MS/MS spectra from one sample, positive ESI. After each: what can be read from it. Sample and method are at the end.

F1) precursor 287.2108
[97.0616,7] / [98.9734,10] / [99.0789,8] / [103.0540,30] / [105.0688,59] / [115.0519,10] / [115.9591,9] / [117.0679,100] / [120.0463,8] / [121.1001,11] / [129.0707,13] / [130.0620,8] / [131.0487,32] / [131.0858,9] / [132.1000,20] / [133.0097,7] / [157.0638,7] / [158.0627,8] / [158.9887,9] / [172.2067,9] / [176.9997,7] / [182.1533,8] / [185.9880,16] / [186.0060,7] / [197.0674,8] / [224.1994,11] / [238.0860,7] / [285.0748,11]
Best ion formula, uncertain: C18H27N2O+. Estimated probability 0.59. Observed at 8.1 min.
Assigned peaks: 182.1533 C11H20NO+ | 157.0638 C11H9O+ | 131.0858 C10H11+ | 131.0487 C9H7O+ | 129.0707 C10H9+ | 121.1001 C9H13+ | 117.0679 C9H9+ | 115.0519 C9H7+ | 105.0688 C8H9+ | 103.0540 C8H7+ | 99.0789 C6H11O+
Ranked candidates for C18H26N2O [M+H]+: CCCC(=O)N1CCN(CC=Cc2ccccc2)CC1C 0.15 | 1-[4-[(E)-3-phenylprop-2-enyl]piperazin-1-yl]pentan-1-one, CCCCC(=O)N1CCN(CC=Cc2ccccc2)CC1 0.12 | CCC(=O)N1C(C)CN(CC=Cc2ccccc2)CC1C 0.05 | none of these 0.68

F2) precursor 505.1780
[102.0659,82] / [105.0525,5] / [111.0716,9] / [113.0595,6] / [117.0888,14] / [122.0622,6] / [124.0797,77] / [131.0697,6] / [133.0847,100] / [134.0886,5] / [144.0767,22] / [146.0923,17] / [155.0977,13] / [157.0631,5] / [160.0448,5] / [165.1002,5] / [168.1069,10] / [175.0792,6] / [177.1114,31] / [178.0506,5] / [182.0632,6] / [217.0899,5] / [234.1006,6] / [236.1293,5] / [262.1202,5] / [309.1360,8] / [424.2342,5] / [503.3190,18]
Best ion formula, uncertain: C28H29N2O5S+. This scan alone may not settle the call. Estimated probability 0.75. Observed at 7.8 min.
Assigned peaks: 309.1360 C22H17N2+ | 262.1202 C18H16NO+ | 217.0899 C10H17O3S+ | 182.0632 C9H12NOS+ | 175.0792 C8H15O2S+ | 165.1002 C9H13N2O+ | 157.0631 C11H9O+ | 131.0697 C6H11O3+ | 122.0622 C4H12NOS+ | 117.0888 C6H13O2+ | 113.0595 C6H9O2+ | 105.0525 C4H9O3+

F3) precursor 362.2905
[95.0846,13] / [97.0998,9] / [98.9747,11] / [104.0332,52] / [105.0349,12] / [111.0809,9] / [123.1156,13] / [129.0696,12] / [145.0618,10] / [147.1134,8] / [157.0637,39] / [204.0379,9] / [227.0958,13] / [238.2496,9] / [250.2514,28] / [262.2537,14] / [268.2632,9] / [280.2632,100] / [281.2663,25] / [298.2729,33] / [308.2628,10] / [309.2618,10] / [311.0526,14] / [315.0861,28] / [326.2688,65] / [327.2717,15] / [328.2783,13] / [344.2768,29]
Neutral losses: 2 H2O to 326.2688, CH2O2 + H2O to 298.2729. Candidate ion formulas, none certain: C19H40NO5+ (score 0.69, explains 73%). Top candidate: [M+H]+ of C19H39NO5. Assuming C19H40NO5+: fragment formulas: 344.2768 C19H38NO4+, 326.2688 C19H36NO3+, 298.2729 C18H36NO2+, 280.2632 C18H34NO+, 268.2632 C17H34NO+, 262.2537 C18H32N+, 250.2514 C17H32N+, 238.2496 C16H32N+, 129.0696 C10H9+, 123.1156 C9H15+, 111.0809 C7H11O+, 104.0332 C3H6NO3+, 97.0998 C7H13+, 95.0846 C7H11+. Observed at 7.7 min.

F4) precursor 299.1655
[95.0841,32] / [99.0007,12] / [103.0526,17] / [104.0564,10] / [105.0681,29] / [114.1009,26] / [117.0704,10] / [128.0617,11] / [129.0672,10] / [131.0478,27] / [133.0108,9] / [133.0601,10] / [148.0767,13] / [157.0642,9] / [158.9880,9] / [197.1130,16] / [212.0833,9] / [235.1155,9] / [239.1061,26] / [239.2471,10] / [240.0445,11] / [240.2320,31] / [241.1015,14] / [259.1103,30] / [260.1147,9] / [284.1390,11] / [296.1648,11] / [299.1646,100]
Composition C14H28NaO3S+; not identified further. This ion alone may not settle the call. Observed at 7.7 min.

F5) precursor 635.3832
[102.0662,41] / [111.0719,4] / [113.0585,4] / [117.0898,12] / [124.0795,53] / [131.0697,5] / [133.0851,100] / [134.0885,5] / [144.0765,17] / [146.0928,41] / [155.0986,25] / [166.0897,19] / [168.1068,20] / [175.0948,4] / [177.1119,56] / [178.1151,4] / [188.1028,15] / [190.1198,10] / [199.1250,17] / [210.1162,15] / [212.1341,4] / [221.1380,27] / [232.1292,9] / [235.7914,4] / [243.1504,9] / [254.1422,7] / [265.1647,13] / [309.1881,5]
Likely HO-PEG14-OH, OCCOCCOCCOCCOCCOCCOCCOCCOCCOCCOCCOCCOCCOCCO or a close isomer (C28H58O15, [M+H]+). Estimated probability 0.88. Observed at 7.7 min.
Assigned peaks: 309.1881 C14H29O7+ | 265.1647 C12H25O6+ | 221.1380 C10H21O5+ | 177.1119 C8H17O4+ | 175.0948 C8H15O4+ | 133.0851 C6H13O3+ | 131.0697 C6H11O3+ | 117.0898 C6H13O2+
Ranked candidates for C28H58O15 [M+H]+: HO-PEG14-OH, OCCOCCOCCOCCOCCOCCOCCOCCOCCOCCOCCOCCOCCOCCO 0.48 | none of these 0.52

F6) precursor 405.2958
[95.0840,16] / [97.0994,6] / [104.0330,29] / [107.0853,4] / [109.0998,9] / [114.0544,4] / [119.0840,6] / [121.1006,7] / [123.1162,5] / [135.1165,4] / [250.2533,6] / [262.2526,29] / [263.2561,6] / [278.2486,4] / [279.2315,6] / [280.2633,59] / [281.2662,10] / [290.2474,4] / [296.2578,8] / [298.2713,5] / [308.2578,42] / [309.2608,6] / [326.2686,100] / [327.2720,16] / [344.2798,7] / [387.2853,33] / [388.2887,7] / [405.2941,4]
Ion C20H41N2O6+, likely [M+H]+ of C20H40N2O6; structure open. Estimated probability 0.77. Observed at 7.6 min.
Assigned peaks: 405.2941 C20H41N2O6+ (precursor) | 387.2853 C20H39N2O5+ (H2O lost) | 344.2798 C19H38NO4+ (CH3NO2 lost) | 326.2686 C19H36NO3+ (CH5NO3 lost) | 308.2578 C19H34NO2+ (CH7NO4 lost) | 298.2713 C18H36NO2+ | 296.2578 C18H34NO2+ | 290.2474 C19H32NO+ | 280.2633 C18H34NO+ | 279.2315 C18H31O2+ | 278.2486 C18H32NO+ | 262.2526 C18H32N+ | 250.2533 C17H32N+ | 135.1165 C10H15+ | 123.1162 C9H15+ | 121.1006 C9H13+ | 119.0840 C9H11+ | 114.0544 C5H8NO2+ | 109.0998 C8H13+ | 107.0853 C8H11+ | 104.0330 C3H6NO3+ | 97.0994 C7H13+ | 95.0840 C7H11+

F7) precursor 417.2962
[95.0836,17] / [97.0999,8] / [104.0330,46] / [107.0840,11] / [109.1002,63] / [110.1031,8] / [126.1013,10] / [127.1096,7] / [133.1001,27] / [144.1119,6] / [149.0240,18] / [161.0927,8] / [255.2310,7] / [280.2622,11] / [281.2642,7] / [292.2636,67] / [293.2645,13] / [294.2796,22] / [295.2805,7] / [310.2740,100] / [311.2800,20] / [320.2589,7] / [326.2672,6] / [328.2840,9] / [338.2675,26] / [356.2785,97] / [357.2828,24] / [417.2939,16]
Ion C21H41N2O6+, likely [M+H]+ of C21H40N2O6; structure open. Estimated probability 0.77. Observed at 8.2 min.
Assigned peaks: 417.2939 C21H41N2O6+ (precursor) | 356.2785 C20H38NO4+ (CH3NO2 lost) | 338.2675 C20H36NO3+ (CH5NO3 lost) | 328.2840 C19H38NO3+ (C2H3NO3 lost) | 326.2672 C19H36NO3+ (C2H5NO3 lost) | 320.2589 C20H34NO2+ (CH7NO4 lost) | 310.2740 C19H36NO2+ | 294.2796 C19H36NO+ | 292.2636 C19H34NO+ | 280.2622 C18H34NO+ | 255.2310 C16H31O2+ | 161.0927 C6H13N2O3+ | 149.0240 C8H5O3+ | 133.1001 C10H13+ | 127.1096 C8H15O+ | 109.1002 C8H13+ | 107.0840 C8H11+ | 104.0330 C3H6NO3+ | 97.0999 C7H13+ | 95.0836 C7H11+

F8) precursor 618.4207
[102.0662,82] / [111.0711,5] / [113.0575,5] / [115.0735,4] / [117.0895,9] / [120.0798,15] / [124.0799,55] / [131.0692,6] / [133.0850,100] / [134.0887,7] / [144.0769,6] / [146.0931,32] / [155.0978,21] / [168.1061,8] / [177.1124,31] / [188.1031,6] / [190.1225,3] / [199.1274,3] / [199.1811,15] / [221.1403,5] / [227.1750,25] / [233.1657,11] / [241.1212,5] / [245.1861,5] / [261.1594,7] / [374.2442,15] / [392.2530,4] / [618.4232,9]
Ion C33H56N5O6+, likely [M+H]+ of C33H55N5O6; structure open. This scan alone may not settle the call. Estimated probability 0.89. Observed at 8.2 min.
Assigned peaks: 618.4232 C33H56N5O6+ (precursor) | 392.2530 C21H34N3O4+ | 374.2442 C21H32N3O3+ | 241.1212 C16H17O2+ | 233.1657 C14H21N2O+ | 227.1750 C12H23N2O2+ | 199.1811 C11H23N2O+ | 144.0769 C5H10N3O2+ | 131.0692 C6H11O3+ | 120.0798 C8H10N+ | 117.0895 C6H13O2+ | 102.0662 C3H8N3O+

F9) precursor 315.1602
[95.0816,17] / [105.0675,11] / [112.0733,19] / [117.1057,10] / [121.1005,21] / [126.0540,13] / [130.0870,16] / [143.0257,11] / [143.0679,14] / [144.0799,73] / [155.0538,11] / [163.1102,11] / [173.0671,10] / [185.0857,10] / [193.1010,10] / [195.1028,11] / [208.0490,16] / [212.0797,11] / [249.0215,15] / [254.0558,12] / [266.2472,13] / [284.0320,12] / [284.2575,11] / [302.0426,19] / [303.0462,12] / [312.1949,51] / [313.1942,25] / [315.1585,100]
Best ion formula, uncertain: C19H23O4+. This scan alone may not settle the call. Much of the strong signal is not assigned to this ion. Observed at 8.2 min.

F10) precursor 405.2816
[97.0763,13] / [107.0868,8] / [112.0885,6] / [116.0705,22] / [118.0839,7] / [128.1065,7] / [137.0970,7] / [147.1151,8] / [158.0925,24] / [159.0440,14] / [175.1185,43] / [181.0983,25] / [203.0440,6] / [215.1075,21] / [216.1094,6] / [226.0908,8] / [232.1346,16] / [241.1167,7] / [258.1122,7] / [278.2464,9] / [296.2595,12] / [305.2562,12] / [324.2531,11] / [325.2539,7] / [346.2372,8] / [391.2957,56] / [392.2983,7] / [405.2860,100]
Ion C22H37N4O3+, likely [M+H]+ of C22H36N4O3; structure open. This scan alone may not settle the call. Estimated probability 0.75. Observed at 8.2 min.
Assigned peaks: 405.2860 C22H37N4O3+ (precursor) | 346.2372 C21H32NO3+ (CH5N3 lost) | 324.2531 C19H34NO3+ (C3H3N3 lost) | 296.2595 C18H34NO2+ | 278.2464 C18H32NO+ | 215.1075 C14H15O2+ | 203.0440 C10H7N2O3+ | 181.0983 C14H13+ | 175.1185 C6H15N4O2+ | 159.0440 C10H7O2+ | 158.0925 C6H12N3O2+ | 147.1151 C11H15+ | 137.0970 C9H13O+ | 128.1065 C7H14NO+ | 116.0705 C5H10NO2+ | 97.0763 C5H9N2+

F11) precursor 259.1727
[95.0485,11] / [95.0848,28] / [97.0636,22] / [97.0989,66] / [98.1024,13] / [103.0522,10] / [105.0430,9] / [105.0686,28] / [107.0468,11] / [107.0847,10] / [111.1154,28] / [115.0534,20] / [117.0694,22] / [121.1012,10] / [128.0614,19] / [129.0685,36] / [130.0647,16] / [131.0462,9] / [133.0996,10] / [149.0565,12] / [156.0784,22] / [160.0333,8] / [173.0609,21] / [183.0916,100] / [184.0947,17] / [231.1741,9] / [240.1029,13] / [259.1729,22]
By mass alone: 111.1154 C8H15+, 97.0989 C7H13+. Observed at 7.6 min.

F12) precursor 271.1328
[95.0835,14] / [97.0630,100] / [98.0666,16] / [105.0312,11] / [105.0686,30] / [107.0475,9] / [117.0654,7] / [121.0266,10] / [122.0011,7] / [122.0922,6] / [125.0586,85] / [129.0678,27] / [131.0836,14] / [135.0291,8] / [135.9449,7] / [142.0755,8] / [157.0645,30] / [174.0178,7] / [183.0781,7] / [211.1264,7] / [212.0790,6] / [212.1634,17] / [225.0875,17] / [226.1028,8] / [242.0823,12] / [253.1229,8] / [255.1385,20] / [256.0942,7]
Best ion formula, uncertain: C17H19O3+. Estimated probability 0.57. Observed at 7.8 min.
Assigned peaks: 253.1229 C17H17O2+ (H2O lost) | 225.0875 C15H13O2+ (C2H6O lost) | 183.0781 C13H11O+ (C4H8O2 lost) | 157.0645 C11H9O+ | 131.0836 C10H11+ | 129.0678 C10H9+ | 125.0586 C7H9O2+ | 121.0266 C7H5O2+ | 107.0475 C7H7O+ | 105.0686 C8H9+ | 105.0312 C7H5O+ | 97.0630 C6H9O+ | 95.0835 C7H11+

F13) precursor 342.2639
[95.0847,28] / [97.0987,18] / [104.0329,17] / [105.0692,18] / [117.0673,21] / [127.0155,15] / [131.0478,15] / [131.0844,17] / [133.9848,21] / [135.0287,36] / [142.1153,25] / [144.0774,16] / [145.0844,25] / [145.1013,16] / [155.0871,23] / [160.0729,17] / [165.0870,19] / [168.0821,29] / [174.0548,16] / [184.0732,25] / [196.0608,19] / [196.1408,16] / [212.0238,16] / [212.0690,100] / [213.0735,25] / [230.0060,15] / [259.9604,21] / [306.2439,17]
Best ion formula, uncertain: C19H36NO4+. This scan alone may not settle the call. Much of the strong signal is not assigned to this ion. Observed at 7.9 min.

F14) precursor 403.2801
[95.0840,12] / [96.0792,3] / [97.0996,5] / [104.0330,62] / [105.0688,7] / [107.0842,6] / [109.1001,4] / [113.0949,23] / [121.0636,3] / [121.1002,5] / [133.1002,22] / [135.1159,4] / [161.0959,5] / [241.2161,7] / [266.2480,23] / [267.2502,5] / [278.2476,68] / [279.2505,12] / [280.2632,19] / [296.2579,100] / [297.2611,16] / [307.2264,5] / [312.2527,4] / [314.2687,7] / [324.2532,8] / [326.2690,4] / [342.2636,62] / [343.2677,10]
By mass alone: 104.0330 C3H6NO3+. Candidate ion formulas, none certain: C20H39N2O6+ (score 0.11, explains 93%). Observed at 7.7 min.

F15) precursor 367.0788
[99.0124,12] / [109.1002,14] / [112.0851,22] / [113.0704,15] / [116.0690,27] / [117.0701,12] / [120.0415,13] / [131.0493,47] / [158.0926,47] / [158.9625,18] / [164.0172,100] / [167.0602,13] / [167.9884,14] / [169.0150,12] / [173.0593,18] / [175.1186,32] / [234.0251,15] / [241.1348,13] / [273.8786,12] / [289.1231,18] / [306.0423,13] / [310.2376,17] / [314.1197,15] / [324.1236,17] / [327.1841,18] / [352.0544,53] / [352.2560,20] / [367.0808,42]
Composition C18H16NaO7+; not identified further. This ion alone may not settle the call. Much of the strong signal is not assigned to this ion. Observed at 8.1 min.

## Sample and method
Species: Photorhabdus or Xenorhabdus
Acquired on: impact
Preparation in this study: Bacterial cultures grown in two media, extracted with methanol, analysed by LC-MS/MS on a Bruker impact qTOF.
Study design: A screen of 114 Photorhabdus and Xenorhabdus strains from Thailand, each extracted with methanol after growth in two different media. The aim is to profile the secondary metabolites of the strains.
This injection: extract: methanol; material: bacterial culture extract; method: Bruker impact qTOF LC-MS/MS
Study: PhotoXeno Thai screen
Tags: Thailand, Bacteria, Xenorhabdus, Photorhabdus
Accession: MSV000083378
